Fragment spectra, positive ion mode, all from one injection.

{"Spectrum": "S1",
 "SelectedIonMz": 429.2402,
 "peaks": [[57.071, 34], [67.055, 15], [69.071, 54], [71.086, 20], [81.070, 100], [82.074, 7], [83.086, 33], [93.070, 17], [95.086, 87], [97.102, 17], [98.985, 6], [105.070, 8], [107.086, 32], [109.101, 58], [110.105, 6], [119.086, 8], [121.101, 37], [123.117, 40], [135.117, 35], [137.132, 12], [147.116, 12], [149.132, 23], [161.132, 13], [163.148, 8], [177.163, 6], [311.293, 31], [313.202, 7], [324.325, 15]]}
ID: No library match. No formula scored well. By mass alone: 163.148 C12H19+, 149.132 C11H17+, 123.117 C9H15+, 121.101 C9H13+, 119.086 C9H11+, 109.101 C8H13+, 107.086 C8H11+, 105.070 C8H9+, 97.102 C7H13+, 95.086 C7H11+, 93.070 C7H9+, 83.086 C6H11+, 81.070 C6H9+, 71.086 C5H11+, 69.071 C5H9+, 67.055 C5H7+, 57.071 C4H9+. Retention time: 3200 s.

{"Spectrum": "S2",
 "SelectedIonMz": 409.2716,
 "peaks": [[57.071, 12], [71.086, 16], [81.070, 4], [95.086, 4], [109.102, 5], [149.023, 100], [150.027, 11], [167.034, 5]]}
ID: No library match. No formula scored well. By mass alone: 109.102 C8H13+, 71.086 C5H11+, 57.071 C4H9+. Retention time: 3186 s.

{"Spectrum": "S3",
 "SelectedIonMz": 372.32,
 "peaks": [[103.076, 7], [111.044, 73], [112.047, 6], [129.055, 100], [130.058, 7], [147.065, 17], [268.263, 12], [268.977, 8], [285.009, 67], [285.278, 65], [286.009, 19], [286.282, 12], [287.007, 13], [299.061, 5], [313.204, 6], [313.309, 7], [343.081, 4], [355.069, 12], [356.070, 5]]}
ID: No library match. No formula scored well. By mass alone: 111.044 C6H7O2+, 103.076 C5H11O2+. Retention time: 3186 s.

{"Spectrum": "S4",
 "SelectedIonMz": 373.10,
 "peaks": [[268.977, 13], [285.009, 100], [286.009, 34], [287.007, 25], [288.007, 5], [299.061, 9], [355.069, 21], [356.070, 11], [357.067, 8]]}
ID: Reads as magnesium adduct ion (MgC18H18N2O4Na+). Retention time: 3192 s.

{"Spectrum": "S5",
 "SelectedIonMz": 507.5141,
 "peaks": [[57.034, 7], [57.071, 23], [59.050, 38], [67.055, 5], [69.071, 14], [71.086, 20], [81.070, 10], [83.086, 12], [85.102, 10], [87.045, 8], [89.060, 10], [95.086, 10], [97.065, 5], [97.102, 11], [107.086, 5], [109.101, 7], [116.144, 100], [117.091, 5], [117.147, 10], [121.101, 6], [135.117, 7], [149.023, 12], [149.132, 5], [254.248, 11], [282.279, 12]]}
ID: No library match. No formula scored well. By mass alone: 135.117 C10H15+, 121.101 C9H13+, 116.144 C7H18N+, 109.101 C8H13+, 97.102 C7H13+, 95.086 C7H11+, 89.060 C4H9O2+, 87.045 C4H7O2+, 85.102 C6H13+, 83.086 C6H11+, 81.070 C6H9+, 71.086 C5H11+, 69.071 C5H9+, 59.050 C3H7O+, 57.071 C4H9+, 57.034 C3H5O+. Retention time: 3196 s.

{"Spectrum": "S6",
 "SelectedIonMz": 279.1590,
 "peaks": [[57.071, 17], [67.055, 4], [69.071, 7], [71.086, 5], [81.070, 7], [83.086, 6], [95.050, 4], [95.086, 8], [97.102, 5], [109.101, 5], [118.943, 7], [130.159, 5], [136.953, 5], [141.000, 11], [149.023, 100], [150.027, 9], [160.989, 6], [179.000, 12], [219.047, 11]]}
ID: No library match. No formula scored well. By mass alone: 109.101 C8H13+, 95.086 C7H11+, 83.086 C6H11+, 81.070 C6H9+, 69.071 C5H9+, 57.071 C4H9+. Retention time: 3198 s.

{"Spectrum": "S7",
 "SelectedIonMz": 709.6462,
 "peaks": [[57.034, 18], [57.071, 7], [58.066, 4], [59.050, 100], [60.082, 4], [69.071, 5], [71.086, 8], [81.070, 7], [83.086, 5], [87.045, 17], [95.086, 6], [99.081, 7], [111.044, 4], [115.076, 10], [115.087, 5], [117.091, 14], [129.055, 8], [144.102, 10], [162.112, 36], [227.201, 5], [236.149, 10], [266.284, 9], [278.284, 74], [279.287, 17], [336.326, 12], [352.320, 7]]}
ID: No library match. No formula scored well. By mass alone: 129.055 C6H9O3+, 117.091 C6H13O2+, 115.087 C5H11N2O+, 115.076 C6H11O2+, 99.081 C6H11O+, 95.086 C7H11+, 87.045 C4H7O2+, 83.086 C6H11+, 81.070 C6H9+, 71.086 C5H11+, 59.050 C3H7O+, 57.071 C4H9+, 57.034 C3H5O+. Retention time: 3199 s.

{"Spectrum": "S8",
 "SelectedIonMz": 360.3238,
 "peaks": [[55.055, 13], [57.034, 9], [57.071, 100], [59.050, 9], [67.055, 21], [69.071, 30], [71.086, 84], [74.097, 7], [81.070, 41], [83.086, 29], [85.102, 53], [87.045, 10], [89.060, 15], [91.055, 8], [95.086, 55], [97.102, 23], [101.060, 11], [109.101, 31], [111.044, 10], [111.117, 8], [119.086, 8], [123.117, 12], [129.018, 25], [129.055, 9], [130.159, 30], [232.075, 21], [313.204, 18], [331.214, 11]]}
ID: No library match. No formula scored well. By mass alone: 130.159 C8H20N+, 123.117 C9H15+, 119.086 C9H11+, 111.117 C8H15+, 111.044 C6H7O2+, 109.101 C8H13+, 101.060 C5H9O2+, 97.102 C7H13+, 95.086 C7H11+, 91.055 C7H7+, 89.060 C4H9O2+, 87.045 C4H7O2+, 85.102 C6H13+, 83.086 C6H11+, 81.070 C6H9+, 74.097 C4H12N+, 71.086 C5H11+, 69.071 C5H9+, 67.055 C5H7+, 59.050 C3H7O+, 57.071 C4H9+, 57.034 C3H5O+, 55.055 C4H7+. Retention time: 3199 s.

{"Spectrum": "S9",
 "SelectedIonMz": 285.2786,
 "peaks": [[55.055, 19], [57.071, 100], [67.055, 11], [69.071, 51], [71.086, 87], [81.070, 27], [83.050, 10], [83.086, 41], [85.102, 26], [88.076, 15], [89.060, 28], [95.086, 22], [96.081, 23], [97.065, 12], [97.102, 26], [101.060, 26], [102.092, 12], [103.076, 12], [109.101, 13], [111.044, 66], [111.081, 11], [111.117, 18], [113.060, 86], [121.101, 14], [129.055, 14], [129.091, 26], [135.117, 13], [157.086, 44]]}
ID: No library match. No formula scored well. By mass alone: 111.117 C8H15+, 103.076 C5H11O2+, 101.060 C5H9O2+, 97.102 C7H13+, 89.060 C4H9O2+, 85.102 C6H13+, 83.086 C6H11+, 83.050 C5H7O+, 81.070 C6H9+, 71.086 C5H11+, 69.071 C5H9+, 67.055 C5H7+, 57.071 C4H9+. Retention time: 3194 s.

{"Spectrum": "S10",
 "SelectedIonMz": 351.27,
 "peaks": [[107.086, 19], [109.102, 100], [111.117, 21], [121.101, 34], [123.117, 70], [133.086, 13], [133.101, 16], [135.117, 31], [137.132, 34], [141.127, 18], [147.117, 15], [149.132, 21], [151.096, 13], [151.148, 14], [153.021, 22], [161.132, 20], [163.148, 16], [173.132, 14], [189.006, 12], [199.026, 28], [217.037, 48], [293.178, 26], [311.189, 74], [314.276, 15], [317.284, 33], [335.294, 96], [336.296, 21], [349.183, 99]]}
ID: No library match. No formula scored well. By mass alone: 137.132 C10H17+, 135.117 C10H15+, 133.101 C10H13+, 123.117 C9H15+, 121.101 C9H13+, 111.117 C8H15+, 109.102 C8H13+, 107.086 C8H11+. Retention time: 3182 s.

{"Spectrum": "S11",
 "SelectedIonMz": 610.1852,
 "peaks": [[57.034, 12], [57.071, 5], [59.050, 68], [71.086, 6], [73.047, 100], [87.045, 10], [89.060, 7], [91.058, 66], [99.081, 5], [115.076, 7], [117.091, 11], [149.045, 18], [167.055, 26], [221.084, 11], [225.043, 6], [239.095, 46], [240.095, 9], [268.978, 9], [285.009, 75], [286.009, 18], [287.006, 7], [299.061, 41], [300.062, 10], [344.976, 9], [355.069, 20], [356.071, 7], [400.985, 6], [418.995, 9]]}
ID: Likely siloxane background ion. Retention time: 3190 s.

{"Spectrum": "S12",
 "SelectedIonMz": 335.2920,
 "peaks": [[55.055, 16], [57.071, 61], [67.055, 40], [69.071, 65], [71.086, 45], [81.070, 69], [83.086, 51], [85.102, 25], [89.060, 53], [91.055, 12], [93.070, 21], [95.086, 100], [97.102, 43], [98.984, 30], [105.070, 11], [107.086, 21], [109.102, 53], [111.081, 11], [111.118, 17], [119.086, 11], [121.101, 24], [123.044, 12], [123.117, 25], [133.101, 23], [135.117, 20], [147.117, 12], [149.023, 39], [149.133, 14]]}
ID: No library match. No formula scored well. By mass alone: 133.101 C10H13+, 123.117 C9H15+, 121.101 C9H13+, 119.086 C9H11+, 111.118 C8H15+, 111.081 C7H11O+, 109.102 C8H13+, 107.086 C8H11+, 105.070 C8H9+, 97.102 C7H13+, 95.086 C7H11+, 93.070 C7H9+, 91.055 C7H7+, 89.060 C4H9O2+, 85.102 C6H13+, 83.086 C6H11+, 81.070 C6H9+, 71.086 C5H11+, 69.071 C5H9+, 67.055 C5H7+, 57.071 C4H9+. Retention time: 3182 s.

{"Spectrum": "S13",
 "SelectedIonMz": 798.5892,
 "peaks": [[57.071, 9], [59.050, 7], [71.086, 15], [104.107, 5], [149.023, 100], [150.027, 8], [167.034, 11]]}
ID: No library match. No formula scored well. By mass alone: 104.107 C5H14NO+, 71.086 C5H11+, 59.050 C3H7O+, 57.071 C4H9+. Retention time: 3190 s.

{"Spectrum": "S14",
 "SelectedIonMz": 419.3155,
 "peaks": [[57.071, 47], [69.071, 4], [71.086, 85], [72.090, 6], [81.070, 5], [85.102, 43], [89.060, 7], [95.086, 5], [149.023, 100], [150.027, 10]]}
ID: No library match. No formula scored well. By mass alone: 95.086 C7H11+, 89.060 C4H9O2+, 85.102 C6H13+, 81.070 C6H9+, 71.086 C5H11+, 57.071 C4H9+. Retention time: 3196 s.

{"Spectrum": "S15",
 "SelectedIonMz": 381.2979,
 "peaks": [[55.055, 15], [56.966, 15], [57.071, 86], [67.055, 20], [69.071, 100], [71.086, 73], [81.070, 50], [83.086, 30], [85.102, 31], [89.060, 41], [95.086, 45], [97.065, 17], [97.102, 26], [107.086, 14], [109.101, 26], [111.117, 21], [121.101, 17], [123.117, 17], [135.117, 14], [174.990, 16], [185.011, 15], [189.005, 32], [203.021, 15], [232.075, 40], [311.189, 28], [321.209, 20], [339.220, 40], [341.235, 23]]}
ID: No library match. No formula scored well. By mass alone: 135.117 C10H15+, 123.117 C9H15+, 121.101 C9H13+, 111.117 C8H15+, 109.101 C8H13+, 107.086 C8H11+, 97.102 C7H13+, 97.065 C6H9O+, 95.086 C7H11+, 89.060 C4H9O2+, 85.102 C6H13+, 83.086 C6H11+, 81.070 C6H9+, 71.086 C5H11+, 69.071 C5H9+, 67.055 C5H7+, 57.071 C4H9+, 55.055 C4H7+. Retention time: 3183 s.

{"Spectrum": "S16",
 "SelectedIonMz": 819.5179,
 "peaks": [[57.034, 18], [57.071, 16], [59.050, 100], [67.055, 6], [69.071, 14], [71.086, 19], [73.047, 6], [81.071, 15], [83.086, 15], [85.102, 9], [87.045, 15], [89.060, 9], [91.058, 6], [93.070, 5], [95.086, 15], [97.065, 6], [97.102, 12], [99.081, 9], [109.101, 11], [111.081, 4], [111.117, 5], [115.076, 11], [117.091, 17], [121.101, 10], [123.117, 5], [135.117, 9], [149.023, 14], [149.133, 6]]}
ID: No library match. No formula scored well. By mass alone: 149.133 C11H17+, 135.117 C10H15+, 121.101 C9H13+, 117.091 C6H13O2+, 115.076 C6H11O2+, 111.117 C8H15+, 109.101 C8H13+, 99.081 C6H11O+, 97.102 C7H13+, 97.065 C6H9O+, 95.086 C7H11+, 89.060 C4H9O2+, 87.045 C4H7O2+, 85.102 C6H13+, 83.086 C6H11+, 81.071 C6H9+, 71.086 C5H11+, 69.071 C5H9+, 67.055 C5H7+, 59.050 C3H7O+, 57.071 C4H9+, 57.034 C3H5O+. Retention time: 3192 s.

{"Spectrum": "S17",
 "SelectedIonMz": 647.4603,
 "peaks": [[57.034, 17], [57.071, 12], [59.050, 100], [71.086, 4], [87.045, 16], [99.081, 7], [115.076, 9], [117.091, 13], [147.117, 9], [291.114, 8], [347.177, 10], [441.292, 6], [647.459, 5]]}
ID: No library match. No formula scored well. By mass alone: 117.091 C6H13O2+, 115.076 C6H11O2+, 99.081 C6H11O+, 87.045 C4H7O2+, 59.050 C3H7O+, 57.071 C4H9+. Retention time: 3188 s.

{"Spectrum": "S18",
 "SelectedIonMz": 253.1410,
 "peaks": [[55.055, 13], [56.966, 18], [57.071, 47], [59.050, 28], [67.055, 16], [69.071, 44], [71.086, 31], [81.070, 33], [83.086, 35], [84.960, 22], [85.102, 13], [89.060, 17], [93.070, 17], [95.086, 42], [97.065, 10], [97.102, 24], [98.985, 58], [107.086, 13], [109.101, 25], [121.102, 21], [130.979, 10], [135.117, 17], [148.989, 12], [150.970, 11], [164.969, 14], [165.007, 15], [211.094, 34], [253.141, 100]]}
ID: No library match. No formula scored well. By mass alone: 109.101 C8H13+, 97.102 C7H13+, 97.065 C6H9O+, 95.086 C7H11+, 89.060 C4H9O2+, 85.102 C6H13+, 83.086 C6H11+, 81.070 C6H9+, 71.086 C5H11+, 69.071 C5H9+, 67.055 C5H7+, 59.050 C3H7O+, 57.071 C4H9+, 55.055 C4H7+. Retention time: 3196 s.

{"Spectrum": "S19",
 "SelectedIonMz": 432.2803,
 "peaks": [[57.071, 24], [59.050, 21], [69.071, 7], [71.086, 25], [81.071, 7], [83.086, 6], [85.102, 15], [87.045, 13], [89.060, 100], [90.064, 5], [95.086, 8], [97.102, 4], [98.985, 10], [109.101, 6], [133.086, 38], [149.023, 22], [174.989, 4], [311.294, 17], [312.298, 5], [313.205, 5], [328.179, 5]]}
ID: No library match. No formula scored well. By mass alone: 109.101 C8H13+, 95.086 C7H11+, 89.060 C4H9O2+, 87.045 C4H7O2+, 85.102 C6H13+, 83.086 C6H11+, 81.071 C6H9+, 71.086 C5H11+, 69.071 C5H9+, 59.050 C3H7O+, 57.071 C4H9+. Retention time: 3199 s.

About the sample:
Organism or sample type: Theonella swinhoei
Instrument: Q Exactive
Preparation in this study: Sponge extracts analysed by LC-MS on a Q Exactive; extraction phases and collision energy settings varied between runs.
Title: Theonella swinhoei (white chemotype)
